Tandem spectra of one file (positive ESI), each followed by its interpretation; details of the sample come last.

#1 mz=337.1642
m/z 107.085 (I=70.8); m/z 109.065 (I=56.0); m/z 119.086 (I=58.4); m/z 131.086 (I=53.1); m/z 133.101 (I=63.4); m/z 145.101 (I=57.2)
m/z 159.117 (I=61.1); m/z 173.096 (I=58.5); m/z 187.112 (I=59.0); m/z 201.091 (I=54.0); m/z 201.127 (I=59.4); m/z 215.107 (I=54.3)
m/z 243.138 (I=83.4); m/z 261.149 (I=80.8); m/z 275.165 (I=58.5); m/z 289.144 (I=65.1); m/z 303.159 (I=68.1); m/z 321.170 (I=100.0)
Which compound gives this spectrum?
Likely formula C18H24O6 ([M+H]+, ion C18H25O6+). tR 4.9 min.
Annotated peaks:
  107.085 = C8H11+
  109.065 = C7H9O+
  119.086 = C9H11+
  131.086 = C10H11+
  133.101 = C10H13+
  145.101 = C11H13+ (C7H12O6 lost)
  159.117 = C12H15+ (C6H10O6 lost)
  173.096 = C12H13O+ (C6H12O5 lost)
  187.112 = C13H15O+ (C5H10O5 lost)
  201.091 = C13H13O2+ (C5H12O4 lost)
  201.127 = C14H17O+ (C4H8O5 lost)
  215.107 = C14H15O2+ (C4H10O4 lost)
  243.138 = C16H19O2+ (C2H6O4 lost)
  261.149 = C16H21O3+ (C2H4O3 lost)
  275.165 = C17H23O3+ (CH2O3 lost)
  289.144 = C17H21O4+ (CH4O2 lost)

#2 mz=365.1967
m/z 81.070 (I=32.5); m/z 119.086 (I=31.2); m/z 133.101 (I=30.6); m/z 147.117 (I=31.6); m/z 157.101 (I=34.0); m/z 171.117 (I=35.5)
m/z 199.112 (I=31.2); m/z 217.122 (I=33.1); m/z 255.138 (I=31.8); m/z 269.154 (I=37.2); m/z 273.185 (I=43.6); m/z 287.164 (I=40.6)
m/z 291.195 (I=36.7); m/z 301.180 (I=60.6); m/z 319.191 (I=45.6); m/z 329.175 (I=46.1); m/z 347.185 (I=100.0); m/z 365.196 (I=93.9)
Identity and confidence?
Likely formula C20H28O6 ([M+H]+, ion C20H29O6+). A better scan would help confirm this. tR 5.1 min.
Annotated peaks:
  81.070 = C6H9+
  119.086 = C9H11+
  133.101 = C10H13+
  147.117 = C11H15+
  157.101 = C12H13+
  171.117 = C13H15+ (C7H14O6 lost)
  199.112 = C14H15O+ (C6H14O5 lost)
  217.122 = C14H17O2+ (C6H12O4 lost)
  255.138 = C17H19O2+ (C3H10O4 lost)
  269.154 = C18H21O2+ (C2H8O4 lost)
  273.185 = C18H25O2+ (C2H4O4 lost)
  287.164 = C18H23O3+ (C2H6O3 lost)
  291.195 = C18H27O3+ (C2H2O3 lost)
  301.180 = C19H25O3+ (CH2O2 + H2O lost)
  319.191 = C19H27O4+ (CH2O2 lost)
  329.175 = C20H25O4+ (2 H2O lost)
  347.185 = C20H27O5+ (H2O lost)
  365.196 = C20H29O6+ (precursor)

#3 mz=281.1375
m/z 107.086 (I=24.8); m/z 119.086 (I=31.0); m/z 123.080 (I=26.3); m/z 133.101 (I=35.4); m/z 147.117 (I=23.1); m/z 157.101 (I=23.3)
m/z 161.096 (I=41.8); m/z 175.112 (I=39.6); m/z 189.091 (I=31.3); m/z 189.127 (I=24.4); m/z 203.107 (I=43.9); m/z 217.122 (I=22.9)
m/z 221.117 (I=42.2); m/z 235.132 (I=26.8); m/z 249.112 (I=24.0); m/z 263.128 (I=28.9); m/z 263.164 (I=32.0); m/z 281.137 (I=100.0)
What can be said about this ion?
Ion formula probably C15H21O5+. A better scan would help confirm this. tR 4.8 min.
Annotated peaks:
  107.086 = C8H11+ (C7H10O5 lost)
  119.086 = C9H11+ (C6H10O5 lost)
  123.080 = C8H11O+ (C7H10O4 lost)
  133.101 = C10H13+ (C5H8O5 lost)
  147.117 = C11H15+ (C4H6O5 lost)
  157.101 = C12H13+ (C3H8O5 lost)
  161.096 = C11H13O+ (C4H8O4 lost)
  175.112 = C12H15O+ (C3H6O4 lost)
  189.091 = C12H13O2+ (C3H8O3 lost)
  189.127 = C13H17O+ (C2H4O4 lost)
  203.107 = C13H15O2+ (C2H6O3 lost)
  217.122 = C14H17O2+ (CH2O2 + H2O lost)
  221.117 = C13H17O3+ (C2H4O2 lost)
  235.132 = C14H19O3+ (CH2O2 lost)
  249.112 = C14H17O4+ (CH4O lost)
  263.128 = C15H19O4+ (H2O lost)
  281.137 = C15H21O5+ (precursor)

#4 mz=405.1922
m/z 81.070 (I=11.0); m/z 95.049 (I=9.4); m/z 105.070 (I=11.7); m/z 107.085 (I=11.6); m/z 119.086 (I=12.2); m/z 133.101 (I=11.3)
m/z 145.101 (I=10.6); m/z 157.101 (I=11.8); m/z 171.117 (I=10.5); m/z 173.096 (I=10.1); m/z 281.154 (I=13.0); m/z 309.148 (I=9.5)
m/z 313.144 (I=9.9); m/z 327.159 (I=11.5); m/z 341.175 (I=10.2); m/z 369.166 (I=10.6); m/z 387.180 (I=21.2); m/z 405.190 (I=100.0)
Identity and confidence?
Likely formula C22H28O7 ([M+H]+, ion C22H29O7+). A better scan would help confirm this. tR 4.8 min.
Annotated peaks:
  81.070 = C6H9+
  95.049 = C6H7O+
  105.070 = C8H9+
  107.085 = C8H11+
  119.086 = C9H11+
  133.101 = C10H13+
  145.101 = C11H13+
  157.101 = C12H13+
  171.117 = C13H15+
  173.096 = C12H13O+
  281.154 = C19H21O2+ (C3H8O5 lost)
  309.148 = C20H21O3+ (C2H8O4 lost)
  313.144 = C19H21O4+ (C3H8O3 lost)
  327.159 = C20H23O4+ (C2H6O3 lost)
  341.175 = C21H25O4+ (CH2O2 + H2O lost)
  387.180 = C22H27O6+ (H2O lost)
  405.190 = C22H29O7+ (precursor)

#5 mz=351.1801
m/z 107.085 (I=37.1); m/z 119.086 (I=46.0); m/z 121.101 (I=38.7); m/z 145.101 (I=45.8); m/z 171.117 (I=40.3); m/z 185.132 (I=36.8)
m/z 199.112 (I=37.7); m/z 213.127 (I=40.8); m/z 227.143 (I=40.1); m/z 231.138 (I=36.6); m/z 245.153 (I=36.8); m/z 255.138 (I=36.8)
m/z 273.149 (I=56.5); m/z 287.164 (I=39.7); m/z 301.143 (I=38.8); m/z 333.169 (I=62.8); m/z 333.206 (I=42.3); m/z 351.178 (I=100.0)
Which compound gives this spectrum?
Likely formula C19H26O6 ([M+H]+, ion C19H27O6+). tR 5.2 min.
Annotated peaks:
  107.085 = C8H11+
  119.086 = C9H11+
  121.101 = C9H13+
  145.101 = C11H13+
  171.117 = C13H15+ (C6H12O6 lost)
  185.132 = C14H17+ (C5H10O6 lost)
  199.112 = C14H15O+ (C5H12O5 lost)
  213.127 = C15H17O+ (C4H10O5 lost)
  227.143 = C16H19O+ (C3H8O5 lost)
  231.138 = C15H19O2+ (C4H8O4 lost)
  245.153 = C16H21O2+ (C3H6O4 lost)
  255.138 = C17H19O2+ (C2H8O4 lost)
  273.149 = C17H21O3+ (C2H6O3 lost)
  287.164 = C18H23O3+ (CH2O2 + H2O lost)
  301.143 = C18H21O4+ (CH6O2 lost)
  333.169 = C19H25O5+ (H2O lost)
  351.178 = C19H27O6+ (precursor)

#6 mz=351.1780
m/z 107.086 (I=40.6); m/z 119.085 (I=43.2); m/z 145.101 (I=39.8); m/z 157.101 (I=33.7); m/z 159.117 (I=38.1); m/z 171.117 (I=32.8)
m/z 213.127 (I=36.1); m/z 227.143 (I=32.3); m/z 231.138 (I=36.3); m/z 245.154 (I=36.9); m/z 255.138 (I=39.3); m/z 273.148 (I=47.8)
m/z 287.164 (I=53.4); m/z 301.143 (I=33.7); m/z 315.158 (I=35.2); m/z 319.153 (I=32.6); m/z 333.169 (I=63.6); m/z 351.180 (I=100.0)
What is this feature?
Likely formula C19H26O6 ([M+H]+, ion C19H27O6+). tR 5.1 min.
Annotated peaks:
  107.086 = C8H11+
  119.085 = C9H11+
  145.101 = C11H13+
  157.101 = C12H13+ (C7H14O6 lost)
  159.117 = C12H15+ (C7H12O6 lost)
  171.117 = C13H15+ (C6H12O6 lost)
  213.127 = C15H17O+ (C4H10O5 lost)
  227.143 = C16H19O+ (C3H8O5 lost)
  231.138 = C15H19O2+ (C4H8O4 lost)
  245.154 = C16H21O2+ (C3H6O4 lost)
  255.138 = C17H19O2+ (C2H8O4 lost)
  273.148 = C17H21O3+ (C2H6O3 lost)
  287.164 = C18H23O3+ (CH2O2 + H2O lost)
  301.143 = C18H21O4+ (CH6O2 lost)
  315.158 = C19H23O4+ (2 H2O lost)
  319.153 = C18H23O5+ (CH4O lost)
  333.169 = C19H25O5+ (H2O lost)
  351.180 = C19H27O6+ (precursor)

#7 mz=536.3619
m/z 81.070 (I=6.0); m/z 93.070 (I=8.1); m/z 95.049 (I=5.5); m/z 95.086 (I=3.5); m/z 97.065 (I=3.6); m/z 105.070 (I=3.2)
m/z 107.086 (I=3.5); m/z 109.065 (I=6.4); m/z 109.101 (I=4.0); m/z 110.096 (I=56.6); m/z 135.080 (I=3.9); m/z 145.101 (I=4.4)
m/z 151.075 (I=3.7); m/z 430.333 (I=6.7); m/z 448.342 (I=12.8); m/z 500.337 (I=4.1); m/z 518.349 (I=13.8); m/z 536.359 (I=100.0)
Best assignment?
Tentative formulas, best first: C27H54NO7S+ (96% of fragment height). If right, neutral C27H53NO7S, [M+H]+. Under C27H54NO7S+: fragments: 518.349 C27H52NO6S+, 448.342 C27H46NO4+, 151.075 C9H11O2+, 145.101 C11H13+, 135.080 C9H11O+, 110.096 C7H12N+, 109.101 C8H13+, 109.065 C7H9O+, 107.086 C8H11+, 105.070 C8H9+, 97.065 C6H9O+, 95.086 C7H11+, 95.049 C6H7O+, 93.070 C7H9+, 81.070 C6H9+. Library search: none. tR 4.7 min.

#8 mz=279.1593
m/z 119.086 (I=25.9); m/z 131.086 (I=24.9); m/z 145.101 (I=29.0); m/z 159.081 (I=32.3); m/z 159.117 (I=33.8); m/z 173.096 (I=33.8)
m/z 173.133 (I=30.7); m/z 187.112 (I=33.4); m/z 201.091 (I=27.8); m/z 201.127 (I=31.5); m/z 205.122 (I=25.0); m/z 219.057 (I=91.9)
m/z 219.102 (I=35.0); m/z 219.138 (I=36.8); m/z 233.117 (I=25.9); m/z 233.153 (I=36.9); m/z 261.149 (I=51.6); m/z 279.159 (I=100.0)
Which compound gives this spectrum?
Likely formula C16H22O4 ([M+H]+, ion C16H23O4+). tR 4.7 min.
Annotated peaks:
  119.086 = C9H11+ (C7H12O4 lost)
  131.086 = C10H11+ (C6H12O4 lost)
  145.101 = C11H13+ (C5H10O4 lost)
  159.081 = C11H11O+ (C5H12O3 lost)
  159.117 = C12H15+ (C4H8O4 lost)
  173.096 = C12H13O+ (C4H10O3 lost)
  173.133 = C13H17+ (C3H6O4 lost)
  187.112 = C13H15O+ (C3H8O3 lost)
  201.091 = C13H13O2+ (C3H10O2 lost)
  201.127 = C14H17O+ (C2H6O3 lost)
  205.122 = C13H17O2+ (C3H6O2 lost)
  219.102 = C13H15O3+ (C3H8O lost)
  219.138 = C14H19O2+ (C2H4O2 lost)
  233.117 = C14H17O3+ (C2H6O lost)
  233.153 = C15H21O2+ (CH2O2 lost)
  261.149 = C16H21O3+ (H2O lost)
  279.159 = C16H23O4+ (precursor)

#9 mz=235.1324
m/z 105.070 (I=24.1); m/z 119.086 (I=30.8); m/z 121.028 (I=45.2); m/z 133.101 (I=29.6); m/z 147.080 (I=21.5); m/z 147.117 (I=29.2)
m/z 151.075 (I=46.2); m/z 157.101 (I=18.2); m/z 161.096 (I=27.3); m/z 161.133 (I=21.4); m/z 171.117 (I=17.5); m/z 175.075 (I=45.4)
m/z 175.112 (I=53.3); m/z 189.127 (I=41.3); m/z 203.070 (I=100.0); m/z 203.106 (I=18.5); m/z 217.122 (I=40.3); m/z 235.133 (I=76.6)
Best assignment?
Composition C14H19O3+; not identified further. tR 5.0 min.
Annotated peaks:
  105.070 = C8H9+ (C6H10O3 lost)
  119.086 = C9H11+ (C5H8O3 lost)
  121.028 = C7H5O2+ (C7H14O lost)
  133.101 = C10H13+ (C4H6O3 lost)
  147.080 = C10H11O+ (C4H8O2 lost)
  147.117 = C11H15+ (C3H4O3 lost)
  151.075 = C9H11O2+ (C5H8O lost)
  157.101 = C12H13+ (C2H6O3 lost)
  161.096 = C11H13O+ (C3H6O2 lost)
  161.133 = C12H17+ (C2H2O3 lost)
  171.117 = C13H15+ (CH2O2 + H2O lost)
  175.075 = C11H11O2+ (C3H8O lost)
  175.112 = C12H15O+ (C2H4O2 lost)
  189.127 = C13H17O+ (CH2O2 lost)
  203.106 = C13H15O2+ (CH4O lost)
  217.122 = C14H17O2+ (H2O lost)
  235.133 = C14H19O3+ (precursor)

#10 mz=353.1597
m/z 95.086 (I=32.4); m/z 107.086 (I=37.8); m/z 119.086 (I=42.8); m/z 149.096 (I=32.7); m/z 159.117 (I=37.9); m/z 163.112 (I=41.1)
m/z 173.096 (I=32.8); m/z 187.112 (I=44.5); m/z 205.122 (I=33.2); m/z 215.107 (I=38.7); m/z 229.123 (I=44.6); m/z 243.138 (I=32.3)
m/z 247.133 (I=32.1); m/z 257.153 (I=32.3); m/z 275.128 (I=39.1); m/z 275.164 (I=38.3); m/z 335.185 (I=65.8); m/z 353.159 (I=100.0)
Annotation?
Likely formula C18H24O7 ([M+H]+, ion C18H25O7+). A better scan would help confirm this. tR 4.9 min.
Annotated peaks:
  95.086 = C7H11+
  107.086 = C8H11+
  119.086 = C9H11+
  149.096 = C10H13O+
  159.117 = C12H15+ (C6H10O7 lost)
  163.112 = C11H15O+ (C7H10O6 lost)
  173.096 = C12H13O+ (C6H12O6 lost)
  187.112 = C13H15O+ (C5H10O6 lost)
  205.122 = C13H17O2+ (C5H8O5 lost)
  215.107 = C14H15O2+ (C4H10O5 lost)
  229.123 = C15H17O2+ (C3H8O5 lost)
  243.138 = C16H19O2+ (C2H6O5 lost)
  247.133 = C15H19O3+ (C3H6O4 lost)
  257.153 = C17H21O2+ (CH4O5 lost)
  275.128 = C16H19O4+ (C2H6O3 lost)
  275.164 = C17H23O3+ (CH2O4 lost)
  353.159 = C18H25O7+ (precursor)

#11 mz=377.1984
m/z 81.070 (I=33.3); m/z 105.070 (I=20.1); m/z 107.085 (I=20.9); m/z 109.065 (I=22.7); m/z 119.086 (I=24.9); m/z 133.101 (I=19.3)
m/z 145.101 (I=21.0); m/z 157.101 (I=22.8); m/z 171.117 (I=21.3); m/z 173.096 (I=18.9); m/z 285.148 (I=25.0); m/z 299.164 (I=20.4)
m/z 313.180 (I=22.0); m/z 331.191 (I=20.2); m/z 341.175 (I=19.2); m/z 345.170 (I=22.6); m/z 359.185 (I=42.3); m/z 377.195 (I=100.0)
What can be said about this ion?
Probably not a sample metabolite as such: calcium adduct ion, CaC17H36NO3Cl+. tR 5.0 min.

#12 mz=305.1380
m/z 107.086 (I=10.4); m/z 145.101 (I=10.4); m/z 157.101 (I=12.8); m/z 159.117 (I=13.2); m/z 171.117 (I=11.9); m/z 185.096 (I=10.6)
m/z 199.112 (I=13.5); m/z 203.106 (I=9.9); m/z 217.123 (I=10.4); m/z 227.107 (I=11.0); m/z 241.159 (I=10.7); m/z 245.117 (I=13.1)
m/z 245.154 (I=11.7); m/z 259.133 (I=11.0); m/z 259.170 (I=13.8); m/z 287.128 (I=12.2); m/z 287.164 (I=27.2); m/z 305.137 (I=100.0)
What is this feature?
Ion formula probably C15H22NaO5+. tR 4.7 min.
Annotated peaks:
  107.086 = C8H11+ (C7H11NaO5 lost)
  145.101 = C11H13+ (C4H9NaO5 lost)
  157.101 = C12H13+ (C3H9NaO5 lost)
  159.117 = C12H15+ (C3H7NaO5 lost)
  171.117 = C13H15+ (C2H7NaO5 lost)
  185.096 = C13H13O+ (C2H9NaO4 lost)
  199.112 = C14H15O+ (CH7NaO4 lost)
  203.106 = C13H15O2+ (C2H7NaO3 lost)
  217.123 = C14H17O2+ (CH5NaO3 lost)
  227.107 = C15H15O2+ (H7NaO3 lost)
  245.117 = C15H17O3+ (H5NaO2 lost)
  305.137 = C15H22NaO5+ (precursor)

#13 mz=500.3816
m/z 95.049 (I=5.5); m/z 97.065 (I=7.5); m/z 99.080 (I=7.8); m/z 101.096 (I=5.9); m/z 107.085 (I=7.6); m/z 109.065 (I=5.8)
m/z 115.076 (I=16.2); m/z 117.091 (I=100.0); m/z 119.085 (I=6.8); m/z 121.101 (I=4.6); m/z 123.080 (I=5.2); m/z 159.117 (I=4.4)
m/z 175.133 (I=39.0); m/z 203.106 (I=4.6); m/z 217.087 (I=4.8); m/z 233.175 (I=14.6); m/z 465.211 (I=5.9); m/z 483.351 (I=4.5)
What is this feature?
[M+NH4]+ of C24H50O9, probably PPG (8), CC(O)COC(C)COC(C)COC(C)COC(C)COC(C)COC(C)COC(C)CO. tR 5.0 min.
Possible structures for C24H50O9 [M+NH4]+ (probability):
  PPG (8), CC(O)COC(C)COC(C)COC(C)COC(C)COC(C)COC(C)COC(C)CO, p=70%
  OCCCOCCCOCCCOCCCOCCCOCCCOCCCOCCCO, p=5%
  CC(O)COC(C)COC(C)COC(C)COCC(C)OCC(C)OCC(C)OCC(C)O, p=4%
  not listed, p=21%
Annotated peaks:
  95.049 = C6H7O+
  97.065 = C6H9O+
  99.080 = C6H11O+
  101.096 = C6H13O+
  107.085 = C8H11+
  109.065 = C7H9O+
  115.076 = C6H11O2+
  117.091 = C6H13O2+
  119.085 = C9H11+
  121.101 = C9H13+
  123.080 = C8H11O+
  159.117 = C12H15+
  175.133 = C9H19O3+
  203.106 = C13H15O2+
  233.175 = C12H25O4+
  483.351 = C24H51O9+ (NH3 lost)

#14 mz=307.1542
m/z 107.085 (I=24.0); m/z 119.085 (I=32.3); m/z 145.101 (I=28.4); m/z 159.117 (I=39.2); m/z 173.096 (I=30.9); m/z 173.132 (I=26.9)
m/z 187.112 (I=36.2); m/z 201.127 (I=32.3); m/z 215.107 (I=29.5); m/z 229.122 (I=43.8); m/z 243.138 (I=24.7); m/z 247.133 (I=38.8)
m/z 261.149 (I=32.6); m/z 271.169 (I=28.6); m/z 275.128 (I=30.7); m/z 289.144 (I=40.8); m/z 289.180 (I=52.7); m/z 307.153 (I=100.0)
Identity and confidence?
Composition C17H23O5+; not identified further. tR 5.0 min.
Annotated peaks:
  107.085 = C8H11+
  119.085 = C9H11+ (C8H12O5 lost)
  145.101 = C11H13+ (C6H10O5 lost)
  159.117 = C12H15+ (C5H8O5 lost)
  173.096 = C12H13O+ (C5H10O4 lost)
  173.132 = C13H17+ (C4H6O5 lost)
  187.112 = C13H15O+ (C4H8O4 lost)
  201.127 = C14H17O+ (C3H6O4 lost)
  215.107 = C14H15O2+ (C3H8O3 lost)
  229.122 = C15H17O2+ (C2H6O3 lost)
  243.138 = C16H19O2+ (CH2O2 + H2O lost)
  247.133 = C15H19O3+ (C2H4O2 lost)
  261.149 = C16H21O3+ (CH2O2 lost)
  275.128 = C16H19O4+ (CH4O lost)
  289.144 = C17H21O4+ (H2O lost)
  307.153 = C17H23O5+ (precursor)

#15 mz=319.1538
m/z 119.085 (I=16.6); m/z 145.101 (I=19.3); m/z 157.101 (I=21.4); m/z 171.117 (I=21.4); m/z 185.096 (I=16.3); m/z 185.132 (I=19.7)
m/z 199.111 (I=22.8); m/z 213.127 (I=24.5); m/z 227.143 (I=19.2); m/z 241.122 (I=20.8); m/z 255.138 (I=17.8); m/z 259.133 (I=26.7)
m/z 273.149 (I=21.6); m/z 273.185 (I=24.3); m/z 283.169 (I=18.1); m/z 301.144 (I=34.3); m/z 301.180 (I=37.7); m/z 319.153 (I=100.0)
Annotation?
Composition C18H23O5+; not identified further. tR 5.0 min.
Annotated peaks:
  119.085 = C9H11+
  145.101 = C11H13+ (C7H10O5 lost)
  157.101 = C12H13+ (C6H10O5 lost)
  171.117 = C13H15+ (C5H8O5 lost)
  185.096 = C13H13O+ (C5H10O4 lost)
  185.132 = C14H17+ (C4H6O5 lost)
  199.111 = C14H15O+ (C4H8O4 lost)
  213.127 = C15H17O+ (C3H6O4 lost)
  227.143 = C16H19O+ (C2H4O4 lost)
  241.122 = C16H17O2+ (C2H6O3 lost)
  255.138 = C17H19O2+ (CH2O2 + H2O lost)
  259.133 = C16H19O3+ (C2H4O2 lost)
  273.149 = C17H21O3+ (CH2O2 lost)
  301.144 = C18H21O4+ (H2O lost)
  319.153 = C18H23O5+ (precursor)

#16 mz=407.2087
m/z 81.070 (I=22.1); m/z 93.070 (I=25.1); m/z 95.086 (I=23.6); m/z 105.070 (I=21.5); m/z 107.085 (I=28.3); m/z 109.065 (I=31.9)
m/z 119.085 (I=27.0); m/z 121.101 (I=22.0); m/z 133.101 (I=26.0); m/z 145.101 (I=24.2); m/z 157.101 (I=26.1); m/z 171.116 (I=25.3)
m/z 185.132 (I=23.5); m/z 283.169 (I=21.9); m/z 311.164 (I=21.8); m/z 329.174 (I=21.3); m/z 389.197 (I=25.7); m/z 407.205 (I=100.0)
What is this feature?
Likely formula C22H30O7 ([M+H]+, ion C22H31O7+). tR 5.2 min.
Annotated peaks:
  81.070 = C6H9+
  93.070 = C7H9+
  95.086 = C7H11+
  105.070 = C8H9+
  107.085 = C8H11+
  109.065 = C7H9O+
  119.085 = C9H11+
  121.101 = C9H13+
  133.101 = C10H13+
  145.101 = C11H13+
  157.101 = C12H13+
  171.116 = C13H15+
  185.132 = C14H17+
  283.169 = C19H23O2+ (C3H8O5 lost)
  311.164 = C20H23O3+ (C2H8O4 lost)
  329.174 = C20H25O4+ (C2H6O3 lost)
  389.197 = C22H29O6+ (H2O lost)
  407.205 = C22H31O7+ (precursor)

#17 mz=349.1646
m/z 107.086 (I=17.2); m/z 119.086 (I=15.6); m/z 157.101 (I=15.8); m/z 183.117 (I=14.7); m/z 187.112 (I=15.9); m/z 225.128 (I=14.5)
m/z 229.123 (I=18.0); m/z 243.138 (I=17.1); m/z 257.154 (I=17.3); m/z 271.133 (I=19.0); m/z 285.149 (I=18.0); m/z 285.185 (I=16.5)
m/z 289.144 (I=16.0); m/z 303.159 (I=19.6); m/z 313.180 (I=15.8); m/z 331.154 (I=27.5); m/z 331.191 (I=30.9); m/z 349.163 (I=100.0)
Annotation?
Composition C19H25O6+; not identified further. tR 4.9 min.
Annotated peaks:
  107.086 = C8H11+
  119.086 = C9H11+
  157.101 = C12H13+ (C7H12O6 lost)
  183.117 = C14H15+ (C5H10O6 lost)
  187.112 = C13H15O+ (C6H10O5 lost)
  225.128 = C16H17O+ (C3H8O5 lost)
  229.123 = C15H17O2+ (C4H8O4 lost)
  243.138 = C16H19O2+ (C3H6O4 lost)
  257.154 = C17H21O2+ (C2H4O4 lost)
  271.133 = C17H19O3+ (C2H6O3 lost)
  285.149 = C18H21O3+ (CH2O2 + H2O lost)
  289.144 = C17H21O4+ (C2H4O2 lost)
  303.159 = C18H23O4+ (CH2O2 lost)
  331.154 = C19H23O5+ (H2O lost)
  349.163 = C19H25O6+ (precursor)

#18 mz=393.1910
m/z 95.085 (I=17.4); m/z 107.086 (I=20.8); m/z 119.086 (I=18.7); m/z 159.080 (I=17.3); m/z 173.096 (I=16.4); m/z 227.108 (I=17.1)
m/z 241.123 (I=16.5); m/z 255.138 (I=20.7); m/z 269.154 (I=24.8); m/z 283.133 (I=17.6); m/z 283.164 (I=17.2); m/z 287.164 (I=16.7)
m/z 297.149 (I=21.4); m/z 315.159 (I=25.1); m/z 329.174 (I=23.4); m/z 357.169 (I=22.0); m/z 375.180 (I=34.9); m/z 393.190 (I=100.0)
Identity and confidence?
Likely formula C21H28O7 ([M+H]+, ion C21H29O7+). tR 4.8 min.
Annotated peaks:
  95.085 = C7H11+
  107.086 = C8H11+
  119.086 = C9H11+
  159.080 = C11H11O+
  173.096 = C12H13O+
  227.108 = C15H15O2+ (C6H14O5 lost)
  241.123 = C16H17O2+ (C5H12O5 lost)
  255.138 = C17H19O2+ (C4H10O5 lost)
  269.154 = C18H21O2+ (C3H8O5 lost)
  283.133 = C18H19O3+ (C3H10O4 lost)
  287.164 = C18H23O3+ (C3H6O4 lost)
  297.149 = C19H21O3+ (C2H8O4 lost)
  315.159 = C19H23O4+ (C2H6O3 lost)
  329.174 = C20H25O4+ (CH2O2 + H2O lost)
  357.169 = C21H25O5+ (2 H2O lost)
  375.180 = C21H27O6+ (H2O lost)
  393.190 = C21H29O7+ (precursor)

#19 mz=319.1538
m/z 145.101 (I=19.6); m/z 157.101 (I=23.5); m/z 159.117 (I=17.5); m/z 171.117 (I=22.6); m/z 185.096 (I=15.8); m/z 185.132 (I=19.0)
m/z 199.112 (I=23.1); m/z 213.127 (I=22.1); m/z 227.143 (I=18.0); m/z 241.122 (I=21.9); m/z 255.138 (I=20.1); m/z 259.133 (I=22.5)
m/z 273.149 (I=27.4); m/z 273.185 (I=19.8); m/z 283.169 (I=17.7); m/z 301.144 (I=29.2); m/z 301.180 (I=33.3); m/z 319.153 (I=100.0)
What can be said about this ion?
Composition C18H23O5+; not identified further. tR 4.9 min.
Annotated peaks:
  145.101 = C11H13+ (C7H10O5 lost)
  157.101 = C12H13+ (C6H10O5 lost)
  159.117 = C12H15+ (C6H8O5 lost)
  171.117 = C13H15+ (C5H8O5 lost)
  185.096 = C13H13O+ (C5H10O4 lost)
  185.132 = C14H17+ (C4H6O5 lost)
  199.112 = C14H15O+ (C4H8O4 lost)
  213.127 = C15H17O+ (C3H6O4 lost)
  227.143 = C16H19O+ (C2H4O4 lost)
  241.122 = C16H17O2+ (C2H6O3 lost)
  255.138 = C17H19O2+ (CH2O2 + H2O lost)
  259.133 = C16H19O3+ (C2H4O2 lost)
  273.149 = C17H21O3+ (CH2O2 lost)
  301.144 = C18H21O4+ (H2O lost)
  319.153 = C18H23O5+ (precursor)

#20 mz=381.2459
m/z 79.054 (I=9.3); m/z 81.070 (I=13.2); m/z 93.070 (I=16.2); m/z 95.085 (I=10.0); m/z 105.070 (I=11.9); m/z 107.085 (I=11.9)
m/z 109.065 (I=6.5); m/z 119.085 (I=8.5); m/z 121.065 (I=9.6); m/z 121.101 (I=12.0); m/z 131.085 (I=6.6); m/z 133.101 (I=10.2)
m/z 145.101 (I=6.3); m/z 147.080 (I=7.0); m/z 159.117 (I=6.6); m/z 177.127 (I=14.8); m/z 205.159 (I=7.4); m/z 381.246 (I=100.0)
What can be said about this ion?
Low-mass fragments fit 159.117 C12H15+, 145.101 C11H13+, 133.101 C10H13+, 131.085 C10H11+, 121.101 C9H13+, 121.065 C8H9O+, 119.085 C9H11+, 109.065 C7H9O+, 107.085 C8H11+, 105.070 C8H9+, 95.085 C7H11+, 93.070 C7H9+, 81.070 C6H9+, 79.054 C6H7+. Tentative formulas, best first: C22H37O3S+ (100% of fragment height). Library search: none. tR 5.3 min.

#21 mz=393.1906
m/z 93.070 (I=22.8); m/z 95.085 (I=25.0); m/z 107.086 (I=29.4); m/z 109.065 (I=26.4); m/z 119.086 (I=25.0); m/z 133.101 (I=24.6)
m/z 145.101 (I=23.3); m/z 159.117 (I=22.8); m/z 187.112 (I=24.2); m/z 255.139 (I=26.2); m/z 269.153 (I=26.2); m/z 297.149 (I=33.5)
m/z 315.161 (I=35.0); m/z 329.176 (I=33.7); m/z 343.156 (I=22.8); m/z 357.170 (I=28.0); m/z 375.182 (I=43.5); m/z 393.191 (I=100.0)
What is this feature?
Likely formula C21H28O7 ([M+H]+, ion C21H29O7+). tR 4.8 min.
Annotated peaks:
  93.070 = C7H9+
  95.085 = C7H11+
  107.086 = C8H11+
  109.065 = C7H9O+
  119.086 = C9H11+
  133.101 = C10H13+
  145.101 = C11H13+
  159.117 = C12H15+
  187.112 = C13H15O+
  255.139 = C17H19O2+ (C4H10O5 lost)
  269.153 = C18H21O2+ (C3H8O5 lost)
  297.149 = C19H21O3+ (C2H8O4 lost)
  315.161 = C19H23O4+ (C2H6O3 lost)
  329.176 = C20H25O4+ (CH2O2 + H2O lost)
  357.170 = C21H25O5+ (2 H2O lost)
  375.182 = C21H27O6+ (H2O lost)
  393.191 = C21H29O7+ (precursor)

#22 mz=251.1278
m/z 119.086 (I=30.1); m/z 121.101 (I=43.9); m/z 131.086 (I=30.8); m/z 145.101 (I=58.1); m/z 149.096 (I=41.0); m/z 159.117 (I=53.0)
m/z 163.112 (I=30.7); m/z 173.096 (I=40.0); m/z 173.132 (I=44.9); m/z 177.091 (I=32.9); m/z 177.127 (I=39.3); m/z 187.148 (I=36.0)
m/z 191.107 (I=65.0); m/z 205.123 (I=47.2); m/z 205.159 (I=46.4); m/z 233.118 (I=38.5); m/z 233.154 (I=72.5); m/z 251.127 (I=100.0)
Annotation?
Likely formula C14H18O4 ([M+H]+, ion C14H19O4+). tR 4.9 min.
Annotated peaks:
  119.086 = C9H11+ (C5H8O4 lost)
  121.101 = C9H13+ (C5H6O4 lost)
  131.086 = C10H11+ (C4H8O4 lost)
  145.101 = C11H13+ (C3H6O4 lost)
  149.096 = C10H13O+ (C4H6O3 lost)
  159.117 = C12H15+ (C2H4O4 lost)
  163.112 = C11H15O+ (C3H4O3 lost)
  173.096 = C12H13O+ (C2H6O3 lost)
  173.132 = C13H17+ (CH2O4 lost)
  177.091 = C11H13O2+ (C3H6O2 lost)
  177.127 = C12H17O+ (C2H2O3 lost)
  191.107 = C12H15O2+ (C2H4O2 lost)
  205.123 = C13H17O2+ (CH2O2 lost)
  233.118 = C14H17O3+ (H2O lost)
  251.127 = C14H19O4+ (precursor)

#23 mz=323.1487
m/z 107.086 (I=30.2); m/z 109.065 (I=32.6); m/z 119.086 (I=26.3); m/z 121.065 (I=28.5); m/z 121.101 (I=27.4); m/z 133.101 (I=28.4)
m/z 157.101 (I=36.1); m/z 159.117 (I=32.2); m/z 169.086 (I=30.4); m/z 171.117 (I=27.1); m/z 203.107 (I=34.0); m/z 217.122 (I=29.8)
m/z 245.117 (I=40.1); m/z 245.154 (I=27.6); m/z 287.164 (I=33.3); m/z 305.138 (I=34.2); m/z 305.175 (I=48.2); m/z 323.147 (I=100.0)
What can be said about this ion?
Likely formula C17H22O6 ([M+H]+, ion C17H23O6+). tR 4.8 min.
Annotated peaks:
  107.086 = C8H11+
  109.065 = C7H9O+
  119.086 = C9H11+
  121.065 = C8H9O+
  121.101 = C9H13+
  133.101 = C10H13+ (C7H10O6 lost)
  157.101 = C12H13+ (C5H10O6 lost)
  159.117 = C12H15+ (C5H8O6 lost)
  169.086 = C9H13O3+ (C8H10O3 lost)
  171.117 = C13H15+ (C4H8O6 lost)
  203.107 = C13H15O2+ (C4H8O4 lost)
  217.122 = C14H17O2+ (C3H6O4 lost)
  245.117 = C15H17O3+ (C2H6O3 lost)
  245.154 = C16H21O2+ (CH2O4 lost)
  305.138 = C17H21O5+ (H2O lost)
  323.147 = C17H23O6+ (precursor)

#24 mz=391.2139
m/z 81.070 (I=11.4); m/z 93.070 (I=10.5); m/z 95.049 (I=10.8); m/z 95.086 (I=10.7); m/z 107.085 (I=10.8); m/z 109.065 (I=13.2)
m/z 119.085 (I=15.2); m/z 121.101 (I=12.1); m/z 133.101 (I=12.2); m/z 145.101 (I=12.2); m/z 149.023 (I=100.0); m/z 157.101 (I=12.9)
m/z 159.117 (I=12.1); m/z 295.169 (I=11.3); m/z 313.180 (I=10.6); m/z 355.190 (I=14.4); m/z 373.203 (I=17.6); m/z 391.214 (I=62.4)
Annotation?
Likely formula C22H30O6 ([M+H]+, ion C22H31O6+). tR 5.2 min.
Annotated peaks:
  81.070 = C6H9+
  93.070 = C7H9+
  95.049 = C6H7O+
  95.086 = C7H11+
  107.085 = C8H11+
  109.065 = C7H9O+
  119.085 = C9H11+
  121.101 = C9H13+
  133.101 = C10H13+
  145.101 = C11H13+
  149.023 = C8H5O3+
  157.101 = C12H13+
  159.117 = C12H15+
  295.169 = C20H23O2+ (C2H8O4 lost)
  313.180 = C20H25O3+ (C2H6O3 lost)
  355.190 = C22H27O4+ (2 H2O lost)
  373.203 = C22H29O5+ (H2O lost)
  391.214 = C22H31O6+ (precursor)

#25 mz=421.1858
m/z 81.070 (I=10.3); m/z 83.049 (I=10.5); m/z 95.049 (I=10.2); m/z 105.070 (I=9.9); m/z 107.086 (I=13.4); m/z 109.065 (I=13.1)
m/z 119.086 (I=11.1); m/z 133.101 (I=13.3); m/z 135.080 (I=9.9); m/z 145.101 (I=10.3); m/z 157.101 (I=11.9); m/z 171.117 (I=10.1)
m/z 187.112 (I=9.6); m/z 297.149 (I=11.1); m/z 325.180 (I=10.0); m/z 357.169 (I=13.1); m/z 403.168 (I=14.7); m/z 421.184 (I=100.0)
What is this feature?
Likely formula C22H28O8 ([M+H]+, ion C22H29O8+). tR 4.8 min.
Annotated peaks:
  81.070 = C6H9+
  83.049 = C5H7O+
  95.049 = C6H7O+
  105.070 = C8H9+
  107.086 = C8H11+
  109.065 = C7H9O+
  119.086 = C9H11+
  133.101 = C10H13+
  135.080 = C9H11O+
  145.101 = C11H13+
  157.101 = C12H13+
  171.117 = C13H15+
  187.112 = C13H15O+
  297.149 = C19H21O3+ (C3H8O5 lost)
  325.180 = C21H25O3+ (CH4O5 lost)
  357.169 = C21H25O5+ (CH2O2 + H2O lost)
  421.184 = C22H29O8+ (precursor)

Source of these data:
Source given for the study: environmental samples
Acquired on: Q Exactive
Study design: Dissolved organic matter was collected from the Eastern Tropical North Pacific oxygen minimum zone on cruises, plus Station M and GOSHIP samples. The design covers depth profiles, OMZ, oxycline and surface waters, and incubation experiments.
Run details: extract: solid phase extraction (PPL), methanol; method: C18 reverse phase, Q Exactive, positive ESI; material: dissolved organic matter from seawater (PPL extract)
Data set: Lab ETNP 2017 and 2018
Tags: DOM, marine metabolomes
MassIVE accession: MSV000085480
